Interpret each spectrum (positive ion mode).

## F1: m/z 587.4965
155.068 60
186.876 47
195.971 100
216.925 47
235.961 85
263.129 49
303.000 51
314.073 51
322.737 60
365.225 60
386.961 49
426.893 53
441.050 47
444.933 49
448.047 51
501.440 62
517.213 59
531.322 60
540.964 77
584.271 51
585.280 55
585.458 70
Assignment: Best ion formula, uncertain: C36H68NaO4+. This ion alone may not settle the call. Retention time: 9.8 min.

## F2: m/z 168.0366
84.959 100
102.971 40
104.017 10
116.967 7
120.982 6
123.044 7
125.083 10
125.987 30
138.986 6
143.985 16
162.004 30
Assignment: Likely inorganic or metal-containing ion. Confidence 0.80. Retention time: 1.8 min.

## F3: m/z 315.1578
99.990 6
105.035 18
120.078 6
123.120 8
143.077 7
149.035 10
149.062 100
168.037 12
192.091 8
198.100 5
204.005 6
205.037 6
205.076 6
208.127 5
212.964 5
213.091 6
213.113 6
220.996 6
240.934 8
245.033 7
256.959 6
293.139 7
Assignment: Best ion formula, uncertain: C19H23O4+. A better scan would help confirm this. Some main peaks are unassigned, so the spectrum may be mixed. Retention time: 4.3 min.

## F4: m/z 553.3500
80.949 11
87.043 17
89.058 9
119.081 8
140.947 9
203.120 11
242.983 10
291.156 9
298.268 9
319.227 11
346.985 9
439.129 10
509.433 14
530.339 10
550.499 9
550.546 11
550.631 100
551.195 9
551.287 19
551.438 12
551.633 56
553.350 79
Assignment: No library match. No formula scored well. By mass alone: 119.081 C4H11N2O2+, 87.043 C4H7O2+. Retention time: 9.8 min.

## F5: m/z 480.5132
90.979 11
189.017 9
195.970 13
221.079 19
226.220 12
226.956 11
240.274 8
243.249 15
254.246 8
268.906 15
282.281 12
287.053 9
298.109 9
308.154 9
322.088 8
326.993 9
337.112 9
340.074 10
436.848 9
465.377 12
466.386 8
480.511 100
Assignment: Best ion formula, uncertain: C32H66NO+. A better scan would help confirm this. Some main peaks are unassigned, so the spectrum may be mixed. Retention time: 9.0 min.

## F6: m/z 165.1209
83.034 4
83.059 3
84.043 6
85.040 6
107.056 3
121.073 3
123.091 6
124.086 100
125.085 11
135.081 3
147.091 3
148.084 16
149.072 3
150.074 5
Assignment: Likely formula C9H13N3 ([M+H]+, ion C9H14N3+). The selected precursor is its M+1 isotope peak. Confidence 0.70. Retention time: 9.9 min.

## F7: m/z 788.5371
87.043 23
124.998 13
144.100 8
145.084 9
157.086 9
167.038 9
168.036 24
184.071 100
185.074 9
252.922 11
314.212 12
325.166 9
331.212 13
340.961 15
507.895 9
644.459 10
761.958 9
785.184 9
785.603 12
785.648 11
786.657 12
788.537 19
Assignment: Ion formula C42H79NO10P+; adduct and structure open. A better scan would help confirm this. Retention time: 6.5 min.

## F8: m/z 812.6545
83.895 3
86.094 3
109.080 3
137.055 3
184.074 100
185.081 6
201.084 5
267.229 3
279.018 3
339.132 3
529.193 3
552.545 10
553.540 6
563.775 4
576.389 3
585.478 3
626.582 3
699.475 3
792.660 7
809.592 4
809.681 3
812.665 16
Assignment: Best ion formula, uncertain: C47H91NO7P+. Confidence 0.58. Retention time: 6.8 min.
Fragment ions: 185.081 C9H13O4+

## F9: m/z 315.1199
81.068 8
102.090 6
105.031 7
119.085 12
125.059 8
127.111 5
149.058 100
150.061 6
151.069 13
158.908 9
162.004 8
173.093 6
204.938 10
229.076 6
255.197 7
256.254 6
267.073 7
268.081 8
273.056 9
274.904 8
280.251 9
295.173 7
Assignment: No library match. No formula scored well. By mass alone: 119.085 C9H11+. Retention time: 4.8 min.

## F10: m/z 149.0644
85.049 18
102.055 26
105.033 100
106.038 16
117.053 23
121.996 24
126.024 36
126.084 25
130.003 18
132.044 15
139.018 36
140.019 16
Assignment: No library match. No formula scored well. Precursor loses CH2O2 + H2O to 85.049. Retention time: 2.1 min.

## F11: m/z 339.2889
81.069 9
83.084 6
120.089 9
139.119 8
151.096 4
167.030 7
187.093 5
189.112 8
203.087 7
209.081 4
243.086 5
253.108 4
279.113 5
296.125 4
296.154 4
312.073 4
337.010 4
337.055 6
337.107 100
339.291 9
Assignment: Best ion formula, uncertain: C21H39O3+. A better scan would help confirm this. Some main peaks are unassigned, so the spectrum may be mixed. Retention time: 7.6 min.

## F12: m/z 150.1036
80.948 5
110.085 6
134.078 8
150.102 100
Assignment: Best ion formula, uncertain: C8H12N3+. A better scan would help confirm this. Retention time: 9.1 min.

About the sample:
MS platform: impact
Method: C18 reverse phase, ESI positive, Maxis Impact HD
Run type: blank
Project: Malawi Legume Study
Repository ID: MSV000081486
